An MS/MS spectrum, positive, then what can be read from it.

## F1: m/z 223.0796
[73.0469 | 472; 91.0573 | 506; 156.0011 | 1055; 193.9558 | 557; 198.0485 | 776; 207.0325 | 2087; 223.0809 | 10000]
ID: Reads as siloxane background ion. tR 4.7 min.

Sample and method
Organism: Homo sapiens
Preparation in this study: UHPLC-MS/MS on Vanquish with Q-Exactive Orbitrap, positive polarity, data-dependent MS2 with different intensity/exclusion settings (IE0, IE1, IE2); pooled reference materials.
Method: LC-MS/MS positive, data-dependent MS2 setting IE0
Material: cord serum
Dataset: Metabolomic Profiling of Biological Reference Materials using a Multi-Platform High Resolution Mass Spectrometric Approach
Keywords: Metabolomics, Biofluid
